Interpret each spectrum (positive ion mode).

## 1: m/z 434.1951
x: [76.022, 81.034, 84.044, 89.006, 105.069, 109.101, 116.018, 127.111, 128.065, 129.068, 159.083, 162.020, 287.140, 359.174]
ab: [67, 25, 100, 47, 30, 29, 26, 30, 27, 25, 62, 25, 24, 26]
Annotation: C18H32N3O7S+; most likely C18H31N3O7S as [M+H]+. No structure assigned. Likely class: Carboxylic acids and derivatives. A better scan would help confirm this. Confidence 0.89. It comes off at 152 s.
Peak assignments: m/z 76.022 C2H6NS+ | m/z 81.034 C5H5O+ | m/z 84.044 C4H6NO+ | m/z 89.006 C3H5OS+ | m/z 109.101 C8H13+ | m/z 127.111 C8H15O+ | m/z 287.140 C16H19N2O3+ | m/z 359.174 C17H29NO5S+•
Chance of each structure for C18H31N3O7S [M+H]+: CCCCCC(=O)CCSCC(NC(=O)CCC(N)C(=O)O)C(=O)NCC(=O)O (in silico) (17%) | not listed (83%)

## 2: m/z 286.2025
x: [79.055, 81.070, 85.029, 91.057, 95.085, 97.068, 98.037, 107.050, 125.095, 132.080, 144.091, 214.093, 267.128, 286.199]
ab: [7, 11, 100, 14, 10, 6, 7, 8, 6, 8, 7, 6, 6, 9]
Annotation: Tentative composition C15H28NO4+. Confidence 0.55. It comes off at 152 s.
Peak assignments: m/z 79.055 C6H7+ | m/z 81.070 C6H9+ | m/z 85.029 C4H5O2+ | m/z 95.085 C7H11+ | m/z 107.050 C7H7O+ | m/z 125.095 C8H13O+ | m/z 132.080 C9H10N+ | m/z 286.199 C15H28NO4+ precursor

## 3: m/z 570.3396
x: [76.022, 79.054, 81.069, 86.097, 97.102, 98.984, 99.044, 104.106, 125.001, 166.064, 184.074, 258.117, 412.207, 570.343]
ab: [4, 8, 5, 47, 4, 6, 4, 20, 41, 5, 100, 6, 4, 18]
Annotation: Fragments with one fitting formula: 104.106 C5H14NO+, 86.097 C5H12N+, 79.054 C6H7+. Often a marker: 104.106 (choline); isomers are possible. It comes off at 155 s.

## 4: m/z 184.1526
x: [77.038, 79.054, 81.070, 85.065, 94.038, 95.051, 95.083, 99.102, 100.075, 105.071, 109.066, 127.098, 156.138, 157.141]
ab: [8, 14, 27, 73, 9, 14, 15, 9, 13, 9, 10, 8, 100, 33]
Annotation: Reads as inorganic or metal-containing ion. A better scan would help confirm this. Confidence 0.64. It comes off at 161 s.

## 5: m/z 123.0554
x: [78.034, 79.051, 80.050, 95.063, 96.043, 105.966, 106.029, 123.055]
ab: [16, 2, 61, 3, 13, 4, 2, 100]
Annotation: Likely Nicotinamide, NC(=O)c1cccnc1 (C6H6N2O, [M+H]+). Likely class: Pyridines and derivatives. Confidence 0.89. It comes off at 162 s.
Peak assignments: m/z 78.034 C5H4N+ loss of CH3NO | m/z 80.050 C5H6N+ loss of HNCO | m/z 123.055 C6H7N2O+ precursor
Chance of each structure for C6H6N2O [M+H]+: Nicotinamide, NC(=O)c1cccnc1 (89%) | not listed (11%)

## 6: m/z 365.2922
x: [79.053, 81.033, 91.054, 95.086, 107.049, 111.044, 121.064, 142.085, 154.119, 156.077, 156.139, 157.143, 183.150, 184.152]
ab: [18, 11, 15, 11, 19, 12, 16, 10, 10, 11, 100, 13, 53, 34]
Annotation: Tentative composition C20H37N4O2+. A better scan would help confirm this. Confidence 0.87. It comes off at 162 s.
Peak assignments: m/z 81.033 C5H5O+ | m/z 91.054 C7H7+ | m/z 95.086 C7H11+ | m/z 107.049 C7H7O+ | m/z 111.044 C6H7O2+ | m/z 142.085 C7H12NO2+ | m/z 156.077 C6H10N3O2+ | m/z 156.139 C9H18NO+ | m/z 183.150 C10H19N2O+

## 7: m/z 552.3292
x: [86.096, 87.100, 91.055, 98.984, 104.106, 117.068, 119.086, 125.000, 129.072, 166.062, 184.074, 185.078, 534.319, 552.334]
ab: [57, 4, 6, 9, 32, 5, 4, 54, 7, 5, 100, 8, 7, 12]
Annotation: A weak lead: PC 18:1;O, C26H50NO9P, [M+H]+. Confidence 0.73. It comes off at 165 s.
Peak assignments: m/z 86.096 C5H12N+ | m/z 91.055 C7H7+ | m/z 98.984 H4O4P+ | m/z 104.106 C5H14NO+ | m/z 125.000 C2H6O4P+ | m/z 166.062 C5H13NO3P+ | m/z 184.074 C5H15NO4P+ | m/z 534.319 C26H49NO8P+ loss of H2O | m/z 552.334 C26H51NO9P+ precursor

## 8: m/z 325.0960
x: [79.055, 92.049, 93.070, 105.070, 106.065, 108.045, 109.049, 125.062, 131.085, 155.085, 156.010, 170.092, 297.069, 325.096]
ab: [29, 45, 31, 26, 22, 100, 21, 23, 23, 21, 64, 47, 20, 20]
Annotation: C13H17N4O4S+; most likely C13H16N4O4S as [M+H]+. No structure assigned. Likely class: Benzene and substituted derivatives. A better scan would help confirm this. Confidence 0.92. It comes off at 166 s.
Peak assignments: m/z 79.055 C6H7+ | m/z 92.049 C6H6N+ | m/z 93.070 C7H9+ | m/z 105.070 C8H9+ | m/z 106.065 C7H8N+ | m/z 108.045 C6H6NO+ | m/z 131.085 C10H11+ | m/z 156.010 C6H6NO2S+ | m/z 170.092 C7H12N3O2+ | m/z 325.096 C13H17N4O4S+ precursor

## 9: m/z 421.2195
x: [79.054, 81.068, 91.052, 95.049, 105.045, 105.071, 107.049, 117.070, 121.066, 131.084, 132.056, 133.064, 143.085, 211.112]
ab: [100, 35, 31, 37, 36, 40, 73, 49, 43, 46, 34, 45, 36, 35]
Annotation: Tentative composition C21H34NaO7+. Confidence 0.57. It comes off at 166 s.
Peak assignments: m/z 79.054 C6H7+ | m/z 95.049 C6H7O+ | m/z 107.049 C7H7O+ | m/z 117.070 C9H9+ | m/z 132.056 C9H8O+• | m/z 133.064 C9H9O+ | m/z 143.085 C11H11+ | m/z 211.112 C15H15O+

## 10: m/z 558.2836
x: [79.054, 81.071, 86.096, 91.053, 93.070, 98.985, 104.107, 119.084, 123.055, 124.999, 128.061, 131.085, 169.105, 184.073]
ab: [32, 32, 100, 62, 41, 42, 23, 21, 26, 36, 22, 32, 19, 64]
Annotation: Fragments with one fitting formula: 131.085 C10H11+, 104.107 C5H14NO+, 93.070 C7H9+, 91.053 C7H7+, 86.096 C5H12N+, 79.054 C6H7+. Often a marker: 104.107 (choline), 91.053 (benzyl or tropylium); isomers are possible. It comes off at 171 s.

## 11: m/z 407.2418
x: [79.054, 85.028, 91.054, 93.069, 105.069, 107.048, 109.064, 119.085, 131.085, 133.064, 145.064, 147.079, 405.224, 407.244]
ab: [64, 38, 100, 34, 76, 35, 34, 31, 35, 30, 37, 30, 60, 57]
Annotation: Tentative composition C23H35O6+. A better scan would help confirm this. Confidence 0.86. It comes off at 176 s.
Peak assignments: m/z 79.054 C6H7+ | m/z 85.028 C4H5O2+ | m/z 91.054 C7H7+ | m/z 105.069 C8H9+ | m/z 109.064 C7H9O+ | m/z 119.085 C9H11+ | m/z 131.085 C10H11+ | m/z 133.064 C9H9O+ | m/z 145.064 C10H9O+ | m/z 407.244 C23H35O6+ precursor

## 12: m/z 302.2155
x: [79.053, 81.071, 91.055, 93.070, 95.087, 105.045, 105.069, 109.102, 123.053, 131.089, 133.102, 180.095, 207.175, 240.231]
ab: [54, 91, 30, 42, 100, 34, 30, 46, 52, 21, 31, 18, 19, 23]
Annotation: Fragments with one fitting formula: 93.070 C7H9+, 91.055 C7H7+. Often a marker: 91.055 (benzyl or tropylium); isomers are possible. It comes off at 177 s.

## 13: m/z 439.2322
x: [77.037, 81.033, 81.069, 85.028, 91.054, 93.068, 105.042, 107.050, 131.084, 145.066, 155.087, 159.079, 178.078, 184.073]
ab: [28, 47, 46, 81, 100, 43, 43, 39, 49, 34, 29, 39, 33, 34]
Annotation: Fragments with one fitting formula: 107.050 C7H7O+, 91.054 C7H7+, 85.028 C4H5O2+, 81.069 C6H9+. Often a marker: 91.054 (benzyl or tropylium); isomers are possible. It comes off at 178 s.

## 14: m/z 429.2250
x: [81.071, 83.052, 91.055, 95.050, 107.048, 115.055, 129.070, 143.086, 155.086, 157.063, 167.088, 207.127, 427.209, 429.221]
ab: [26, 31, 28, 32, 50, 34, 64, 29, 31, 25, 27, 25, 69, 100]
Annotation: Fragments with one fitting formula: 155.086 C12H11+, 143.086 C11H11+, 129.070 C10H9+, 95.050 C6H7O+, 91.055 C7H7+, 81.071 C6H9+. Often a marker: 91.055 (benzyl or tropylium); isomers are possible. It comes off at 179 s.

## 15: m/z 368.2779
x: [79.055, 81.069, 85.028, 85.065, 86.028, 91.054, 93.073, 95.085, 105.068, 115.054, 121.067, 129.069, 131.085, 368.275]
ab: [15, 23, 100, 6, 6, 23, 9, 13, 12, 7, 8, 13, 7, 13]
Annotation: A weak lead: CAR 14:2, C21H38NO4, [M]+. Confidence 0.58. It comes off at 180 s.
Peak assignments: m/z 79.055 C6H7+ | m/z 85.028 C4H5O2+ | m/z 85.065 C5H9O+ | m/z 91.054 C7H7+ | m/z 95.085 C7H11+ | m/z 115.054 C9H7+ | m/z 129.069 C10H9+ | m/z 131.085 C10H11+

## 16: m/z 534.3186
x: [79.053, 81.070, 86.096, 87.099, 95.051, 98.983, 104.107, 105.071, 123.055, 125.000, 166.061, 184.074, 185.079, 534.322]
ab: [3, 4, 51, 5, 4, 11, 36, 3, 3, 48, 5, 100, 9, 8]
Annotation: A weak lead: PC 18:2, C26H48NO8P, [M+H]+. Confidence 0.69. It comes off at 181 s.
Peak assignments: m/z 81.070 C6H9+ | m/z 86.096 C5H12N+ | m/z 98.983 H4O4P+ | m/z 104.107 C5H14NO+ | m/z 125.000 C2H6O4P+ | m/z 184.074 C5H15NO4P+ | m/z 534.322 C26H49NO8P+ precursor

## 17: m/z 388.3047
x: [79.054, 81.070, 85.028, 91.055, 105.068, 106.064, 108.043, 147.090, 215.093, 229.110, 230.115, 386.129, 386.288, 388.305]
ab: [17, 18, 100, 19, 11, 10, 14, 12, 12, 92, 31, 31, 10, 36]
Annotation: Tentative composition C21H42NO5+. A better scan would help confirm this. Confidence 0.72. It comes off at 183 s.
Peak assignments: m/z 79.054 C6H7+ | m/z 81.070 C6H9+ | m/z 85.028 C4H5O2+ | m/z 106.064 C7H8N+ | m/z 108.043 C6H6NO+ | m/z 388.305 C21H42NO5+ precursor

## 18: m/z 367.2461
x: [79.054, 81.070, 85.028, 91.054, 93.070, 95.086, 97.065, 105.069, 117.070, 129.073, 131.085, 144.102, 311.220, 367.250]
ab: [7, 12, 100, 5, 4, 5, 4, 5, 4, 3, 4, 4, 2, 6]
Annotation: Tentative composition C21H35O5+. A better scan would help confirm this. Confidence 0.89. It comes off at 185 s.
Peak assignments: m/z 79.054 C6H7+ | m/z 81.070 C6H9+ | m/z 85.028 C4H5O2+ | m/z 91.054 C7H7+ | m/z 93.070 C7H9+ | m/z 95.086 C7H11+ | m/z 105.069 C8H9+ | m/z 367.250 C21H35O5+ precursor

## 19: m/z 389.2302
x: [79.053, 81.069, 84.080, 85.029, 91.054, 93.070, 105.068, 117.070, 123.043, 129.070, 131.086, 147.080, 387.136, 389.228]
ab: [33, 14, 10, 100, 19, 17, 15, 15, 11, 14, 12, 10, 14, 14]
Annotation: Tentative composition C21H34NaO5+. Confidence 0.84. It comes off at 185 s.
Peak assignments: m/z 81.069 C6H9+ | m/z 85.029 C4H5O2+ | m/z 91.054 C7H7+ | m/z 93.070 C7H9+ | m/z 117.070 C9H9+ | m/z 123.043 C7H7O2+ | m/z 129.070 C10H9+ | m/z 131.086 C10H11+ | m/z 147.080 C10H11O+ | m/z 389.228 C21H34NaO5+ precursor

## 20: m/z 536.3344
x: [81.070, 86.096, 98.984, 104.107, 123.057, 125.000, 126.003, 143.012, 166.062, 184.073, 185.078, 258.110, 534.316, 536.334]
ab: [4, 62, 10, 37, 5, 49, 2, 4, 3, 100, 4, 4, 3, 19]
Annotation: C26H51NO8P+; most likely C26H50NO8P as [M+H]+. No structure assigned. Likely class: Glycerophospholipids. Confidence 0.99. It comes off at 185 s.
Peak assignments: m/z 86.096 C5H12N+ | m/z 98.984 H4O4P+ | m/z 104.107 C5H14NO+ | m/z 125.000 C2H6O4P+ | m/z 184.073 C5H15NO4P+ | m/z 258.110 C8H21NO6P+ | m/z 536.334 C26H51NO8P+ precursor

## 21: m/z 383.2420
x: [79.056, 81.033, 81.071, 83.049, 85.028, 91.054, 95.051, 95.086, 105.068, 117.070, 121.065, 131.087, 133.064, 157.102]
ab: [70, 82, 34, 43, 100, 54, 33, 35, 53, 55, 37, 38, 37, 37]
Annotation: Tentative composition C21H35O6+. It comes off at 187 s.

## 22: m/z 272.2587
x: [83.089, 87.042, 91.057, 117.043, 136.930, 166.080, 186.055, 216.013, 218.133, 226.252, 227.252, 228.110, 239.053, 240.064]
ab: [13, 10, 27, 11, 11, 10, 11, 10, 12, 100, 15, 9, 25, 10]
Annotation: Ion formula C16H34NO2+; adduct and structure open. Much of the strong signal is not assigned to this ion. It comes off at 188 s.

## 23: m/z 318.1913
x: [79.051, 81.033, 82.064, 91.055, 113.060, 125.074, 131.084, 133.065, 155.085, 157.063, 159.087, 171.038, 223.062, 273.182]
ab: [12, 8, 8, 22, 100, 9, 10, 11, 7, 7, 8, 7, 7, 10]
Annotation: Tentative composition C15H28NO6+. Confidence 0.76. It comes off at 189 s.
Peak assignments: m/z 81.033 C5H5O+ | m/z 82.064 C5H8N+ | m/z 91.055 C7H7+ | m/z 113.060 C6H9O2+ | m/z 133.065 C9H9O+ | m/z 155.085 C12H11+

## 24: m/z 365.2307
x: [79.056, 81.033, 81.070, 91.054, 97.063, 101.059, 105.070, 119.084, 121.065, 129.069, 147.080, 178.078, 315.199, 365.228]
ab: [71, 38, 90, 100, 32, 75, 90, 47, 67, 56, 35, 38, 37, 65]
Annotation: Fragments with one fitting formula: 129.069 C10H9+, 105.070 C8H9+, 91.054 C7H7+, 81.070 C6H9+. Often a marker: 91.054 (benzyl or tropylium); isomers are possible. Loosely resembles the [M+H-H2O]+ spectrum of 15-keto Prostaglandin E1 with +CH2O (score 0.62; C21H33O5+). It comes off at 191 s.

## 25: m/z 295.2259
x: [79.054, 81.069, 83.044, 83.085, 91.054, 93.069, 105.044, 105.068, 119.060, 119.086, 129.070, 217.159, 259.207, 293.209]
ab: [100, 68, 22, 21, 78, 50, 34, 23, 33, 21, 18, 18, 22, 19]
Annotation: Ion formula C18H31O3+; adduct and structure open. It comes off at 194 s.

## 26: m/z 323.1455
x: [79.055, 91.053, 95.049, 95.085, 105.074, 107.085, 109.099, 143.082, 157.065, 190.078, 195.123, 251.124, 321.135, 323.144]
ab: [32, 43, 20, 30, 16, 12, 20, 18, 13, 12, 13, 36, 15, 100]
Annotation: Mass differences fit C6H12O6 to 143.082. Fragments with one fitting formula: 107.085 C8H11+, 95.085 C7H11+, 95.049 C6H7O+, 79.055 C6H7+. It comes off at 195 s.

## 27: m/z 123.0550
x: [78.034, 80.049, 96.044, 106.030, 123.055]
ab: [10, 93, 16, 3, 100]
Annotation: Likely Nicotinamide, NC(=O)c1cccnc1 (C6H6N2O, [M+H]+). Likely class: Pyridines and derivatives. Confidence 0.90. It comes off at 195 s.
Peak assignments: m/z 78.034 C5H4N+ loss of CH3NO | m/z 80.049 C5H6N+ loss of HNCO | m/z 96.044 C5H6NO+ loss of HCN | m/z 123.055 C6H7N2O+ precursor
Chance of each structure for C6H6N2O [M+H]+: Nicotinamide, NC(=O)c1cccnc1 (90%) | not listed (10%)

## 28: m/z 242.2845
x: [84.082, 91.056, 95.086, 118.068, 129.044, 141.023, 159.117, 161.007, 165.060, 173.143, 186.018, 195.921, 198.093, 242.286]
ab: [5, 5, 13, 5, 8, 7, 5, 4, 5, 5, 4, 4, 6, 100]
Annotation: Tentative composition C16H36N+. It comes off at 198 s.

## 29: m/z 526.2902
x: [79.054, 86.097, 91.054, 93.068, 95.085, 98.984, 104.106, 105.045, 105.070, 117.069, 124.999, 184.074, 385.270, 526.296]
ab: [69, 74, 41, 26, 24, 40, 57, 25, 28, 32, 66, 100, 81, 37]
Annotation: Tentative composition C27H45NO7P+. Confidence 0.52. It comes off at 200 s.
Peak assignments: m/z 79.054 C6H7+ | m/z 86.097 C5H12N+ | m/z 91.054 C7H7+ | m/z 95.085 C7H11+ | m/z 98.984 H4O4P+ | m/z 105.070 C8H9+ | m/z 117.069 C9H9+ | m/z 184.074 C5H15NO4P+ | m/z 526.296 C27H45NO7P+ precursor

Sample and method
Species: Mus musculus
Mass spectrometer: maXis
Study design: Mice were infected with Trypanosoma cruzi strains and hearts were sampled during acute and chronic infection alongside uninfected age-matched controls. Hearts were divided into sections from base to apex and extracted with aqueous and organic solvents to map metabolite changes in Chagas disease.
Sample metadata: material: heart tissue; health: acute Trypanosoma cruzi infection (Chagas disease)
Project: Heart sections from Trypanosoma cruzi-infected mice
